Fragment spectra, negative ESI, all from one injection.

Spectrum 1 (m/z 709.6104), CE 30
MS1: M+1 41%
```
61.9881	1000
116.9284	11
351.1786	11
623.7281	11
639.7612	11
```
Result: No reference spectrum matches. Formula candidates: C42H81N2O6-, score 0.75. RT 1327 s.

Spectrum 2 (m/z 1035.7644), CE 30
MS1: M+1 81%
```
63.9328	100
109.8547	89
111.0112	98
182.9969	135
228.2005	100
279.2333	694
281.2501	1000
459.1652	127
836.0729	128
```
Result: Best ion formula, uncertain: C60H108O11P-. A better scan would help confirm this. RT 1326 s.

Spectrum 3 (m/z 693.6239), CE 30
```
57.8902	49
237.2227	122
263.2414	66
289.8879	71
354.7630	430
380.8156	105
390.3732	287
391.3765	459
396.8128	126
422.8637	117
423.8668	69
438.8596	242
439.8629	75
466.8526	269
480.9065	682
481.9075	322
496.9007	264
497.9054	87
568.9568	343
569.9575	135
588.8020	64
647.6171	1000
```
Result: Ion formula C43H82NO5-; adduct and structure open. What was isolated is the M+1 isotope of that ion. The spectrum may be mixed. RT 1328 s.

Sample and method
Acquired on: Thermo Q Exactive Orbitrap
Study design: Heart lipidomics of wild type and CHCHD10 S55L heterozygous knock-in mice fed a control or high fat diet from in utero until 75 days. The study tests how high fat diet alters the heart lipid profile in mutant versus wild type mice.
Run type: pooled QC
Method: negative mode
Sample: chromatography: Reversed phase; Imtakt Cadenza CD-C18 (150 x 2.1mm, 3um); material: Heart; sample source: Heart
Project: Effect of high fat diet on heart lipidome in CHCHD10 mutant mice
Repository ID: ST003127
